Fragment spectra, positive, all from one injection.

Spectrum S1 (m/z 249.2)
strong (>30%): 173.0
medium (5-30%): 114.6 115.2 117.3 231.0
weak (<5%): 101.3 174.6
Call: Best ion formula, uncertain: C13H29O4+. This spectrum alone may not be enough to confirm it. Observed at 361 s. CE 35.

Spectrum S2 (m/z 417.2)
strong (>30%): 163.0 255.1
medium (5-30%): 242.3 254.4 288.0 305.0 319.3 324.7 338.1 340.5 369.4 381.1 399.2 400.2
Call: Best ion formula, uncertain: C19H31O6P2+. This spectrum alone may not be enough to confirm it. Observed at 361 s. CE 35.

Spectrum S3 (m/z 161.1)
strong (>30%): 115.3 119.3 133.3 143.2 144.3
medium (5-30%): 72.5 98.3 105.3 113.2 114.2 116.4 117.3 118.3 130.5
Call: Best ion formula, uncertain: C6H13N2O3+. This spectrum alone may not be enough to confirm it. Observed at 362 s. CE 35.

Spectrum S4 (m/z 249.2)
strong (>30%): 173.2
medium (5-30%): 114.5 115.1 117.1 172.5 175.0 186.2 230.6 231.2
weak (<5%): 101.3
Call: Best ion formula, uncertain: C13H29O4+. This spectrum alone may not be enough to confirm it. Observed at 363 s. CE 35.

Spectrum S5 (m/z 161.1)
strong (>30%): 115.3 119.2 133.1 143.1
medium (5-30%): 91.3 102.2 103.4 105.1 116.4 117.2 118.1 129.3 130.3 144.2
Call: Best ion formula, uncertain: C6H13N2O3+. This spectrum alone may not be enough to confirm it. Observed at 364 s. CE 35.

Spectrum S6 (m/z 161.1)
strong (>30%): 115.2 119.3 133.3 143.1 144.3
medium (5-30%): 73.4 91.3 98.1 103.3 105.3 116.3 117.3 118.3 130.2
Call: Best ion formula, uncertain: C6H13N2O3+. This spectrum alone may not be enough to confirm it. Observed at 365 s. CE 35.

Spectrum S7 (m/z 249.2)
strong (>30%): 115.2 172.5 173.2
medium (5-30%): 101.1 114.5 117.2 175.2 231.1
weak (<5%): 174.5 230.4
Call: Best ion formula, uncertain: C13H29O4+. This spectrum alone may not be enough to confirm it. (p = 0.73). Observed at 367 s. CE 35.

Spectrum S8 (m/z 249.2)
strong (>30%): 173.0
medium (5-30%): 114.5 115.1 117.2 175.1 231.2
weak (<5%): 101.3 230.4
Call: Best ion formula, uncertain: C13H29O4+. This spectrum alone may not be enough to confirm it. Observed at 369 s. CE 35.

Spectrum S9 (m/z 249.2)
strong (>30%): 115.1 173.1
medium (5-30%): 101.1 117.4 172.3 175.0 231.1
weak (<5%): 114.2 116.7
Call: Best ion formula, uncertain: C13H29O4+. This spectrum alone may not be enough to confirm it. Observed at 372 s. CE 35.

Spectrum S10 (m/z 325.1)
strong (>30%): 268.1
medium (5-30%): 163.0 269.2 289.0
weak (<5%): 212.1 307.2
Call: Best ion formula, uncertain: C12H21O10+. This spectrum alone may not be enough to confirm it. Observed at 374 s. CE 35.

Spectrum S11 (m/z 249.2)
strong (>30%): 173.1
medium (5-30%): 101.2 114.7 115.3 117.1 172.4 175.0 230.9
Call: Best ion formula, uncertain: C13H29O4+. This spectrum alone may not be enough to confirm it. Observed at 378 s. CE 35.

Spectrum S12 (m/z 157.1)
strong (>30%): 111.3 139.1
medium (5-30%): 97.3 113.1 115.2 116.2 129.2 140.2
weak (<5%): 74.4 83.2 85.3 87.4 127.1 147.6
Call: Best ion formula, uncertain: C7H13N2O2+. This spectrum alone may not be enough to confirm it. Observed at 384 s. CE 35.

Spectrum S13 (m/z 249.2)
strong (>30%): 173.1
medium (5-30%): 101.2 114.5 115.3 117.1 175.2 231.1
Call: Best ion formula, uncertain: C13H29O4+. This spectrum alone may not be enough to confirm it. Observed at 385 s. CE 35.

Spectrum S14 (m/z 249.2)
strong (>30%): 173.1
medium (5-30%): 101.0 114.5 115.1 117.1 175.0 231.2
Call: Best ion formula, uncertain: C13H29O4+. This spectrum alone may not be enough to confirm it. Observed at 387 s. CE 35.

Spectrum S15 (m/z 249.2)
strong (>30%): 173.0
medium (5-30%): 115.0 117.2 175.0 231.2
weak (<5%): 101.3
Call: Best ion formula, uncertain: C13H29O4+. This spectrum alone may not be enough to confirm it. Observed at 389 s. CE 35.

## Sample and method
Species named by the depositors: Arabidopsis thaliana
MS platform: LTQ-FT (Thermo Fisher Scientific)
Run details: isolate: KDRI2022_SE20_AT0001; organism: Arabidopsis thaliana; tissue: leaf; genotype: wild-type
Dataset: Arabidopsis thaliana leaf metabolite analysis for a software test
Accession: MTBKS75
